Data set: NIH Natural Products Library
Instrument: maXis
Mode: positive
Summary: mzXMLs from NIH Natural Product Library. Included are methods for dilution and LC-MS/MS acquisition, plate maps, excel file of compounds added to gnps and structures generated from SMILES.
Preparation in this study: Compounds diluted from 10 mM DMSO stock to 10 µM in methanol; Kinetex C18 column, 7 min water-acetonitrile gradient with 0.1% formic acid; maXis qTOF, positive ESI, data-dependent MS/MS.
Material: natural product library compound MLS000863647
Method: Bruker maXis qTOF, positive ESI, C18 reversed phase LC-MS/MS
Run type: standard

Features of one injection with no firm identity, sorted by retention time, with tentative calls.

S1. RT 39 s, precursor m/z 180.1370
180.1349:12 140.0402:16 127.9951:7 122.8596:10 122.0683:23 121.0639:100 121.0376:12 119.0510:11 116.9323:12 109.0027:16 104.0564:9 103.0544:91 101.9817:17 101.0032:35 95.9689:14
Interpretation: The ion is C11H18NO+. This scan alone may not settle the call.
Fragment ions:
103.0544: C8H7+ (loss of C3H11NO)
121.0639: C8H9O+ (loss of C3H9N)

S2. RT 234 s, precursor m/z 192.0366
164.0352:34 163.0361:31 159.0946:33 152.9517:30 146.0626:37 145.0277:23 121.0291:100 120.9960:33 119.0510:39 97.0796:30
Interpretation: Tentative composition C10H7O4+. The selected precursor is its M+1 isotope peak.

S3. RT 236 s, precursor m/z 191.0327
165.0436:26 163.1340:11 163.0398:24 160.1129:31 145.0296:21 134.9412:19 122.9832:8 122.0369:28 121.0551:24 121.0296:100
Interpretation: Tentative composition C10H7O4+.
Structure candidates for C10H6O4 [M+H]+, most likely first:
0.12 4,7-dihydroxynaphthalene-1,2-dione, O=C1C=C(O)c2ccc(O)cc2C1=O
0.04 2-(4-oxopyran-2-yl)pyran-4-one, O=c1ccoc(-c2cc(=O)cco2)c1
0.84 none of these
Fragment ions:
121.0296: C7H5O2+ (loss of C3H2O2)
145.0296: C9H5O2+ (loss of CH2O2)
163.0398: C9H7O3+ (loss of CO)

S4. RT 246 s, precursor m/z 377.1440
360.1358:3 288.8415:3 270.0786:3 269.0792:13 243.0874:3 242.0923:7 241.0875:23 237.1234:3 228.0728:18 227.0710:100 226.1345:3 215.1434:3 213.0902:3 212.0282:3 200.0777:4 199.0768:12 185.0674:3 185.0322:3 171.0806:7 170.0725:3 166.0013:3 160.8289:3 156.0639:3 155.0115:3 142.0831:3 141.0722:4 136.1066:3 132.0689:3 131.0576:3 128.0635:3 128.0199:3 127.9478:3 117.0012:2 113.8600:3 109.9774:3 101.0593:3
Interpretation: Formula candidates: C17H21N4O6+ (90% of fragment height).

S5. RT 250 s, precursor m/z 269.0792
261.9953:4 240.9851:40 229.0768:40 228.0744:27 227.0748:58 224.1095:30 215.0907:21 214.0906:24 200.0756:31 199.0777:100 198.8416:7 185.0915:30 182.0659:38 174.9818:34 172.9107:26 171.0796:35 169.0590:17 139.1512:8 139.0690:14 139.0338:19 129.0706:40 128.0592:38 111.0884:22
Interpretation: The ion is C14H14NaO4+. This ion alone may not settle the call. Some main peaks are unassigned, so the spectrum may be mixed.

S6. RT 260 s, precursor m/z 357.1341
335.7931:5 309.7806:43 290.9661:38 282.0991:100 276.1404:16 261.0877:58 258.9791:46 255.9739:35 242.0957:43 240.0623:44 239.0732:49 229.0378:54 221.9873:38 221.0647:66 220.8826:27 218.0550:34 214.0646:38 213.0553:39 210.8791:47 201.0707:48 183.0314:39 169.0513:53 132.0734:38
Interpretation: The ion is C20H21O6+. This scan alone may not settle the call. Some main peaks are unassigned, so the spectrum may be mixed.

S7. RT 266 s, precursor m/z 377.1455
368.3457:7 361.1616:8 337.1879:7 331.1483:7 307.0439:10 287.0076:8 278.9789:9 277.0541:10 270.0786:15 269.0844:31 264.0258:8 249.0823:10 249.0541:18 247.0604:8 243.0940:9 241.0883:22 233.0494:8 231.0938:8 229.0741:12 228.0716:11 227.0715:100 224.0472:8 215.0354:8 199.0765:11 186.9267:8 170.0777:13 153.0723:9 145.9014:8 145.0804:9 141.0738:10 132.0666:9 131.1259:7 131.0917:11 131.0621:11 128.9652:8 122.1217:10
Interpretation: [M+H]+ of C22H20N2O4; a weak lead is Cc1coc2cc3oc(=O)c(CCC(=O)NCc4ccccn4)c(C)c3cc12 or something close to it. This scan alone may not settle the call.
Structure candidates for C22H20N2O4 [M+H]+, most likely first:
0.39 Cc1coc2cc3oc(=O)c(CCC(=O)NCc4ccccn4)c(C)c3cc12
0.09 Cc1coc2cc3oc(=O)c(CCC(=O)NCc4ccncc4)c(C)c3cc12
0.08 Cc1coc2cc3oc(=O)c(CCC(=O)NCc4cccnc4)c(C)c3cc12
0.44 none of these
Fragment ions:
131.0621: C8H7N2+
132.0666: C5H10NO3+
199.0765: C13H11O2+ (loss of C9H10N2O2)
215.0354: C12H7O4+ (loss of C10H14N2)
227.0715: C14H11O3+ (loss of C8H10N2O)
231.0938: C16H11N2+ (loss of C6H10O4)
241.0883: C15H13O3+ (loss of C7H8N2O)
243.0940: C17H11N2+ (loss of C5H10O4)
249.0541: C16H9O3+ (loss of C6H12N2O)
270.0786: C15H12NO4+ (loss of C7H9N)
331.1483: C21H19N2O2+ (loss of CH2O2)

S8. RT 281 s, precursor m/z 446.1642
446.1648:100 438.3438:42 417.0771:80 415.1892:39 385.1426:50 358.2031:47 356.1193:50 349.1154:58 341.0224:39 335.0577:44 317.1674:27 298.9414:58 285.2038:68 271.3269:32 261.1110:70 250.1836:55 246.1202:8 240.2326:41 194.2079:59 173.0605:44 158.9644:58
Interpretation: Tentative composition C23H25N3NaO5+. This ion alone may not settle the call.

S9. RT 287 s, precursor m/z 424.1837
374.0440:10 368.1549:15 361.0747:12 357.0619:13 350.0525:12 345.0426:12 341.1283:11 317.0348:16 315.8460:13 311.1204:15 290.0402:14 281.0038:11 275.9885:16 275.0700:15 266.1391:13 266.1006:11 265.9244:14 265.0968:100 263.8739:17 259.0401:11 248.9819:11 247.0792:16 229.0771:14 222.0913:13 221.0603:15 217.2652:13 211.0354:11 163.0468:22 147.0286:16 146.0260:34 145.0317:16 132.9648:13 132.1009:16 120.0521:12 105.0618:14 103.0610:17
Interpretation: Tentative composition C23H26N3O5+.

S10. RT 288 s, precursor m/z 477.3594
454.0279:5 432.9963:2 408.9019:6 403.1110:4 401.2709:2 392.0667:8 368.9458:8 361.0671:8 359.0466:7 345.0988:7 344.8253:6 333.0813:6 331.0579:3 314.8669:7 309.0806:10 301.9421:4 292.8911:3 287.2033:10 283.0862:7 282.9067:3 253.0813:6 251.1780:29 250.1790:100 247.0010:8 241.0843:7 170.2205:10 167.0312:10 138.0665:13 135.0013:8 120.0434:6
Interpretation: Formula candidates: C29H49O5+ (45% of fragment height).

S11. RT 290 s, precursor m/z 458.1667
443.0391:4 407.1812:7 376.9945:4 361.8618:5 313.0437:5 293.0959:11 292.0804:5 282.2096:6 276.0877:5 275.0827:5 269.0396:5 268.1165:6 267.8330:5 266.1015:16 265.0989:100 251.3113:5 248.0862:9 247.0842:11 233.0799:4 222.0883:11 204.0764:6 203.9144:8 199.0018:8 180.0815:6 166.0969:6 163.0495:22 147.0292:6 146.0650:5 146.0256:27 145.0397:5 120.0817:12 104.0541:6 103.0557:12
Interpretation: [M+H]+ of C26H23N3O5, probably O=C(O)C(Cc1ccccc1)NC(=O)C(Cc1ccccc1)n1c(=O)[nH]c2ccccc2c1=O. Class: Carboxylic acids and derivatives.
Structure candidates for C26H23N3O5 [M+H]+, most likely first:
0.71 O=C(O)C(Cc1ccccc1)NC(=O)C(Cc1ccccc1)n1c(=O)[nH]c2ccccc2c1=O
0.29 none of these
Fragment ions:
103.0557: C8H7+
120.0817: C8H10N+ phenylalanine immonium
145.0397: C8H5N2O+
163.0495: C8H7N2O2+ (piece *n1c(=O)[nH]c2ccccc2c1=O)
166.0969: C8H12N3O+
180.0815: C13H10N+
204.0764: C10H10N3O2+
222.0883: C10H12N3O3+
233.0799: C13H13O4+
275.0827: C17H11N2O2+ (loss of C9H13NO3)
276.0877: C14H14NO5+ (loss of C12H10N2)

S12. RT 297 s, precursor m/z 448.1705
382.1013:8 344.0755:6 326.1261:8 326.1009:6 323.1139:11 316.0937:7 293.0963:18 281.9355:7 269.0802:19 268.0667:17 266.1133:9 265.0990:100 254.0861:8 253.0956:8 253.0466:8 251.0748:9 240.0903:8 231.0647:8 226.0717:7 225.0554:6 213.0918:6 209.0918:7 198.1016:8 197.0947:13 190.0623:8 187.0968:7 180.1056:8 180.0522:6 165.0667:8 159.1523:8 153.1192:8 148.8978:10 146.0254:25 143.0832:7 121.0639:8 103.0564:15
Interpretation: Tentative composition C26H26NO6+. This ion alone may not settle the call.
Fragment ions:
103.0564: C8H7+
121.0639: C8H9O+
180.0522: C5H10NO6+
187.0968: C9H15O4+
197.0947: C14H13O+
213.0918: C14H13O2+
225.0554: C14H9O3+
226.0717: C10H12NO5+
231.0647: C13H11O4+
265.0990: C21H13+ (loss of C5H13NO6)
269.0802: C16H13O4+ (loss of C10H13NO2)
326.1009: C18H16NO5+ (loss of C8H10O)

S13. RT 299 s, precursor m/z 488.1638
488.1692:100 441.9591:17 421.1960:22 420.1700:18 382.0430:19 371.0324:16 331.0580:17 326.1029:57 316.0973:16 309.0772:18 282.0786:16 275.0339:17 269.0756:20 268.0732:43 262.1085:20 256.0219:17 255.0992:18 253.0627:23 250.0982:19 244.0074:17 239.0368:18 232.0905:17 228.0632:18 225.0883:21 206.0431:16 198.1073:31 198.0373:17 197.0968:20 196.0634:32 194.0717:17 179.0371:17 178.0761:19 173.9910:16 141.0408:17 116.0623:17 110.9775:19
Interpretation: Ion C26H27NNaO7+, likely [M+Na]+ of C26H27NO7; structure open. This ion alone may not settle the call.
Fragment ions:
141.0408: C3H9O6+
197.0968: C14H13O+
198.0373: C6H9NNaO5+
225.0883: C13H14NaO2+
228.0632: C11H11NNaO3+
282.0786: C16H12NO4+
488.1692: C26H27NNaO7+ (precursor)

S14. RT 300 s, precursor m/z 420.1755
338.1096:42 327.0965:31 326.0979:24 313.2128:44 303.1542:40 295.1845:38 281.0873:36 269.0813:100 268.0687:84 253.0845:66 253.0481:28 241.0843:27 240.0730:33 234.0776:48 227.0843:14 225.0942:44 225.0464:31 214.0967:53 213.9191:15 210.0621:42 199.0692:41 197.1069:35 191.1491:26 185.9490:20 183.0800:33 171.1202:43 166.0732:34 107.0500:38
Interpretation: Formula candidates: C21H27FN3O3S+ (100% of fragment height); C20H26N3O7+ (90% of fragment height). If right, neutral C21H26FN3O3S, [M+H]+. If C21H27FN3O3S+: fragment formulas: 327.0965 C18H16FN2OS+, 326.0979 C14H17FN3O3S+, 269.0813 C17H14FS+, 253.0845 C16H13O3+, 241.0843 C15H13O3+, 234.0776 C13H13FNS+.

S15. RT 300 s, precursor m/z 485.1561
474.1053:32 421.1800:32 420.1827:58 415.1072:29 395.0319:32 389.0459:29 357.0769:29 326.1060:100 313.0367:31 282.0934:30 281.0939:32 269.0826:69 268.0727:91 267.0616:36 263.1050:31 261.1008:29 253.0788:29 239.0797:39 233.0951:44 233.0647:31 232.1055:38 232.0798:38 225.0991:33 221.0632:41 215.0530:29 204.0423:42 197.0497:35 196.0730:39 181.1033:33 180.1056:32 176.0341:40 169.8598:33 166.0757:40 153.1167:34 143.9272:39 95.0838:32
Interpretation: Tentative composition C27H26NaO7+. This ion alone may not settle the call.
Fragment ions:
181.1033: C14H13+
215.0530: C7H12NaO6+
221.0632: C6H14NaO7+
225.0991: C8H17O7+
267.0616: C14H12NaO4+
269.0826: C16H13O4+
313.0367: C16H9O7+ (loss of C11H17Na)
